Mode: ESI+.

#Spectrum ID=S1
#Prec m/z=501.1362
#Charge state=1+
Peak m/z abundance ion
1 107.083 31
2 111.082 10
3 120.090 15
4 127.025 13
5 131.083 10
6 136.116 9
7 149.059 16 C9H9O2+
8 156.079 15
9 158.086 15
10 158.103 10
11 159.043 14 C10H7O2+
12 160.083 11
13 161.134 9
14 165.051 15 C7H10NaO3+
15 177.053 18 C10H9O3+
16 181.073 9
17 185.040 15 C6H10NaO5+
18 197.094 10 C14H13O+
19 199.036 14 C10H8NaO3+
20 201.124 17 C12H18NaO+
21 203.050 22
22 221.126 9
23 226.994 10
24 321.072 100 C17H14NaO5+
25 331.135 10
26 339.082 10 C17H16NaO6+
27 379.095 12
28 402.133 14
$$$$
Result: Ion formula probably C23H26NaO11+. Confidence 0.86. Retention time: 350 s.

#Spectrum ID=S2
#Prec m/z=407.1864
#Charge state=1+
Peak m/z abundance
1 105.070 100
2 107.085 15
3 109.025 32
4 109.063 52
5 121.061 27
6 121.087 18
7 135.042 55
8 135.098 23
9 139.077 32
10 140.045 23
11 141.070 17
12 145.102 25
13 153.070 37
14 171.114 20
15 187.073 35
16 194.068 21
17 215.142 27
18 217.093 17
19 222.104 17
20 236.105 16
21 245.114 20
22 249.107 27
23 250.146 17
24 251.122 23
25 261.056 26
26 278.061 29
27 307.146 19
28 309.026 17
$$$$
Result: Fragments with one fitting formula: 141.070 C11H9+, 140.045 C5H6N3O2+, 107.085 C8H11+. Retention time: 326 s.

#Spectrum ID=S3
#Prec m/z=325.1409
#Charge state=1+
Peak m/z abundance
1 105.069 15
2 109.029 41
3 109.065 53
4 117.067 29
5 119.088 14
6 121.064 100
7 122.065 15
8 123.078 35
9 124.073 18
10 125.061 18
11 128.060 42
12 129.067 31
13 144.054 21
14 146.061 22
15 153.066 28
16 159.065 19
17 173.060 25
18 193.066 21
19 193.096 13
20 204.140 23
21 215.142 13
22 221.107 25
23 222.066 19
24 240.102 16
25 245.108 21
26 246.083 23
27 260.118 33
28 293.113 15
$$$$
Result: Precursor loses CH4O to 293.113. Fragments with one fitting formula: 121.064 C8H9O+, 109.065 C7H9O+, 105.069 C8H9+. Retention time: 339 s.

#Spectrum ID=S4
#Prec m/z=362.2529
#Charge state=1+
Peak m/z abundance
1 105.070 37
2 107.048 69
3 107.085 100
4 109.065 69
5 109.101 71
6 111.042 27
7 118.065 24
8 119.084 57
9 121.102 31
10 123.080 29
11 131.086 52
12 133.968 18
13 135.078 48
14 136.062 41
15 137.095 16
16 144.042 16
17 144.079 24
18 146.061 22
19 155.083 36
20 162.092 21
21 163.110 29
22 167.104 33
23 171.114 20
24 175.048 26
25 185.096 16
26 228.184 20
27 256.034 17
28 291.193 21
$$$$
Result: Ion formula probably C18H36NO6+. Retention time: 331 s.

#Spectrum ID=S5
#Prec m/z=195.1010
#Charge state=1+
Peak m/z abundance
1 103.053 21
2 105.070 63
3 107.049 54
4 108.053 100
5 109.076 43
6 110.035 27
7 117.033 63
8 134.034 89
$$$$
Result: Likely formula C11H14O3 ([M+H]+, ion C11H15O3+). Some main peaks are unassigned, so the spectrum may be mixed. Retention time: 322 s.

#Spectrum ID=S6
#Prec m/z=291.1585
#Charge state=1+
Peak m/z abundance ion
1 105.034 33 C7H5O+
2 105.069 32 C8H9+
3 106.043 9
4 107.048 50 C7H7O+
5 109.026 9
6 109.064 20 C7H9O+
7 111.081 8 C7H11O+
8 115.055 9
9 117.018 12 C4H5O4+
10 117.069 39 C9H9+
11 119.084 27
12 121.067 10
13 123.079 11
14 127.054 11 C10H7+
15 127.073 27
16 128.048 8
17 131.086 18
18 133.028 100 C8H5O2+
19 133.100 11
20 135.042 11
21 143.085 19 C11H11+
22 144.056 32 C10H8O+•
23 147.043 25 C9H7O2+
24 151.039 49 C8H7O3+
25 159.078 14
26 165.076 10
27 191.074 27
28 243.153 9
$$$$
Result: Likely formula C17H22O4 ([M+H]+, ion C17H23O4+). Confidence 0.83. Retention time: 349 s.

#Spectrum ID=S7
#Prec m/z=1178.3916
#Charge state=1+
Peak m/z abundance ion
1 123.044 4 C7H7O2+
2 147.044 11 C9H7O2+
3 161.060 4 C10H9O2+
4 175.039 14 C10H7O3+
5 189.054 55 C11H9O3+
6 193.049 13 C10H9O4+
7 195.064 7 C10H11O4+
8 207.065 100 C11H11O4+
9 225.075 69 C11H13O5+
$$$$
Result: Likely formula C27H32O14 ([2M+NH4]+, ion C54H68NO28+). Another ion of the same compound would help confirm this. Confidence 0.82. Retention time: 309 s.

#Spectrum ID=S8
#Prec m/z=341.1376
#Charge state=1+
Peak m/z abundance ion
1 103.053 10 C8H7+
2 105.070 17 C8H9+
3 109.065 9 C7H9O+
4 111.078 14
5 115.053 21 C9H7+
6 117.070 13
7 119.084 10 C9H11+
8 122.036 20 C7H6O2+•
9 127.053 8 C10H7+
10 128.061 6
11 129.068 17
12 137.059 100 C8H9O2+
13 146.035 6
14 160.053 6
15 175.075 6 C11H11O2+
16 189.068 7
17 190.077 10
18 191.085 49 C15H11+
19 201.070 6
20 202.077 24 C16H10+•
21 203.084 12 C16H11+
22 207.080 6 C15H11O+
23 219.080 24 C16H11O+
24 220.088 7
25 230.072 6
26 231.081 16
27 236.085 7
28 248.083 7
$$$$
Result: Likely formula C20H20O5 ([M+H]+, ion C20H21O5+). Confidence 0.77. Retention time: 333 s.

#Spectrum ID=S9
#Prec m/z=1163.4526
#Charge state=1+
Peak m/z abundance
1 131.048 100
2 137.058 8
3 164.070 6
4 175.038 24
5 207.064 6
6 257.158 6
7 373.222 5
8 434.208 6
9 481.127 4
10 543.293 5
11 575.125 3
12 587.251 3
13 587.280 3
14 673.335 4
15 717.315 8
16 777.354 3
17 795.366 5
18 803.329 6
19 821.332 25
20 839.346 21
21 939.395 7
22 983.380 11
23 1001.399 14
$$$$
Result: Precursor loses C6H10O5 to 1001.399, C12H20O10 to 839.346. Retention time: 336 s.

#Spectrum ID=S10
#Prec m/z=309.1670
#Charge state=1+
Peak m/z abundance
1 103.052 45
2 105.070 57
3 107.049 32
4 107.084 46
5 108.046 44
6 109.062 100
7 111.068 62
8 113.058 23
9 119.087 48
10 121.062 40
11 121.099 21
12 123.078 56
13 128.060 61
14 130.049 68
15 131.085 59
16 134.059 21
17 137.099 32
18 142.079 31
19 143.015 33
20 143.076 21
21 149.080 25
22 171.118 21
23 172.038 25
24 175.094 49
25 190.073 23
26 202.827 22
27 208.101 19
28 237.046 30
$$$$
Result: Fragments with one fitting formula: 149.080 C6H13O4+, 131.085 C10H11+, 130.049 C5H8NO3+, 107.049 C7H7O+, 105.070 C8H9+. Retention time: 339 s.

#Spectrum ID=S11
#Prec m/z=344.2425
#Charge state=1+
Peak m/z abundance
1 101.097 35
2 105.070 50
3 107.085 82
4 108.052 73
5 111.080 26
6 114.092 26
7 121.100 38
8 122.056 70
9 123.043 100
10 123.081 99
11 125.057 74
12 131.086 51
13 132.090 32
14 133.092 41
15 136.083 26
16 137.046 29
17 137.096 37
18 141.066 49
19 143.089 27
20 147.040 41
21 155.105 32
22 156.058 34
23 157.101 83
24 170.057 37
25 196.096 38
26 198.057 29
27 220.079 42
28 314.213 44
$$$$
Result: The ion is C18H34NO5+. Retention time: 334 s.

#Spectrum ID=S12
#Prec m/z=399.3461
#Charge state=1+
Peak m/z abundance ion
1 101.058 100 C5H9O2+
2 105.070 23 C8H9+
3 107.049 17 C7H7O+
4 107.085 26 C8H11+
5 111.043 89 C6H7O2+
6 116.947 14
7 119.051 10
8 119.084 27 C9H11+
9 123.078 17
10 127.041 8
11 131.046 13
12 132.088 8
13 141.982 12
14 143.020 10
15 150.982 13
16 153.092 12
17 156.079 14
18 169.098 11
19 171.078 10
20 180.069 11
21 191.060 10
22 193.064 8
23 195.138 9
24 198.095 10
25 239.066 9
26 314.122 9
27 317.082 13
28 323.038 10
$$$$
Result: Likely formula C24H46O4 ([M+H]+, ion C24H47O4+). Confidence 0.79. Retention time: 338 s.
Structure candidates for C24H46O4 [M+H]+, most likely first: bis(7-methyloctyl) hexanedioate, CC(C)CCCCCCOC(=O)CCCCC(=O)OCCCCCCC(C)C (0.12); dinonyl hexanedioate, CCCCCCCCCOC(=O)CCCCC(=O)OCCCCCCCCC (0.06); 6-octadecoxy-6-oxohexanoic acid, CCCCCCCCCCCCCCCCCCOC(=O)CCCCC(=O)O (0.05); 6-O-decyl 1-O-octyl hexanedioate, CCCCCCCCCCOC(=O)CCCCC(=O)OCCCCCCCC (0.04); not listed (0.73)

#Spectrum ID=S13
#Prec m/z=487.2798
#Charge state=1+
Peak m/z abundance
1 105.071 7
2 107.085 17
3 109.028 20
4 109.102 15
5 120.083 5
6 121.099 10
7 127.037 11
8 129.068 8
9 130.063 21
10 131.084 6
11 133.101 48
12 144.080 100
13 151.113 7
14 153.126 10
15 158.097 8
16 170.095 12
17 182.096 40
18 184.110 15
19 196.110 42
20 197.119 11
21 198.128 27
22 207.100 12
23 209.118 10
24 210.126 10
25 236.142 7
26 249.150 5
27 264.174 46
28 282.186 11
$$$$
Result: Fragments with one fitting formula: 153.126 C10H17O+, 144.080 C10H10N+, 109.028 C6H5O2+, 107.085 C8H11+. Retention time: 307 s.

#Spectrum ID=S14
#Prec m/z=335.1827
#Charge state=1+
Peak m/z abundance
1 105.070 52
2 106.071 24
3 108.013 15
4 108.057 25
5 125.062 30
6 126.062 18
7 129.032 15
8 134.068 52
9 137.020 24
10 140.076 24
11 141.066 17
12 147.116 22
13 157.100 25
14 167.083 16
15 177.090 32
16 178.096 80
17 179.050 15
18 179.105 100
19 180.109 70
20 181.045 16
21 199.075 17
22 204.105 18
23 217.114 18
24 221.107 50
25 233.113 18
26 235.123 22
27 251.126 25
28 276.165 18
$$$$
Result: Fragments with one fitting formula: 157.100 C12H13+, 147.116 C11H15+, 105.070 C8H9+. Retention time: 336 s.

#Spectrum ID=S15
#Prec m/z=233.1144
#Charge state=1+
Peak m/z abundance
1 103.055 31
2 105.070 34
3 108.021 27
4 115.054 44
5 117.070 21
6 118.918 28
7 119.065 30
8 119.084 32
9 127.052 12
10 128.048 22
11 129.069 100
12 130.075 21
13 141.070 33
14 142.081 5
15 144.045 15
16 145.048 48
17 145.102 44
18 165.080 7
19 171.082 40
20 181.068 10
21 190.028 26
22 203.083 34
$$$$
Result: The ion is C12H18NaO3+. Another ion of the same compound would help confirm this. Retention time: 336 s.

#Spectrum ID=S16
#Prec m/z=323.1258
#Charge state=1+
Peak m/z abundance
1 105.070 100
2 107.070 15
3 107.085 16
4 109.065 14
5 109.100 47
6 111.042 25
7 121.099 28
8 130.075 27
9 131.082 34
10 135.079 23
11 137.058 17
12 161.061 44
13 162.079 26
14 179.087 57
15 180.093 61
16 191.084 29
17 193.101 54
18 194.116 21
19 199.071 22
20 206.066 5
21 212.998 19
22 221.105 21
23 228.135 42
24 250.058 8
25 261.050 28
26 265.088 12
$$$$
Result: Precursor loses C5H8O4 to 191.084. Fragments with one fitting formula: 109.100 C8H13+, 107.085 C8H11+, 105.070 C8H9+. Retention time: 325 s.

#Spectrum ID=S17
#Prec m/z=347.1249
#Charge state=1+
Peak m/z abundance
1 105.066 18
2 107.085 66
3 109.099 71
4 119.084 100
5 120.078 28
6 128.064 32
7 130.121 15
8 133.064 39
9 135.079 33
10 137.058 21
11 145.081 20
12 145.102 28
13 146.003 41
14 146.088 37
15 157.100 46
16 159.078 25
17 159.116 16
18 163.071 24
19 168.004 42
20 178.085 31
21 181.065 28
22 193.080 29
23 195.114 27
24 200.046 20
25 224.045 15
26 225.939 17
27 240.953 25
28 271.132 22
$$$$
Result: Fragments with one fitting formula: 159.116 C12H15+, 157.100 C12H13+, 107.085 C8H11+, 105.066 C3H9N2O2+. Retention time: 348 s.

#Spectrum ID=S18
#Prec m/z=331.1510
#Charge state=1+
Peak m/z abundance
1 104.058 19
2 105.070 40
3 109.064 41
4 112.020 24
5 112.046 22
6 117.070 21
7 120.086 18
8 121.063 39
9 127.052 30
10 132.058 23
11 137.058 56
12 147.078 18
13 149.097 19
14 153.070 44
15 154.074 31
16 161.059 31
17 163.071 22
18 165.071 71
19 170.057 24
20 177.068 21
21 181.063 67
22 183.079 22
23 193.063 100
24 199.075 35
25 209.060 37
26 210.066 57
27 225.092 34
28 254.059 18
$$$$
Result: Ion formula probably C17H24NaO5+. Retention time: 347 s.

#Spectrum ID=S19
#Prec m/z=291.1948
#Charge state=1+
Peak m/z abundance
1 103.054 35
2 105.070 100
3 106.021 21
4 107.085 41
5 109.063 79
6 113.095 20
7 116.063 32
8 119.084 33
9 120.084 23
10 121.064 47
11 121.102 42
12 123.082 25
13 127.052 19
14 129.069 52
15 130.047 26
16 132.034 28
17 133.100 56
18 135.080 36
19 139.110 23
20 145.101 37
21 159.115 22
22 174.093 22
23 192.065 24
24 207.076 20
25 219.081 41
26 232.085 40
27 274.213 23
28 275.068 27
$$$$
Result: The ion is C18H27O3+. Retention time: 332 s.

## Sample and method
Organism: Oldenlandia diffusa
Instrument: 6545 Q-TOF LC/MS
Preparation in this study: 50% ethanol extract; LC-Q-TOF (Agilent 6545), positive ion mode, data-dependent acquisition.
Study design: Herbal medicine extract of Oldenlandia diffusa (BHSSC) was prepared with 50% ethanol and profiled by LC-Q-TOF in positive ion mode. Five replicate data-dependent acquisition runs are provided with no comparison groups.
Sample metadata: material: herbal medicine (traditional Chinese medicine) extract; extract: 50% ethanol
Study: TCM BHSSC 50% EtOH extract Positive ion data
Tags: TCM, 50% EtOH extract
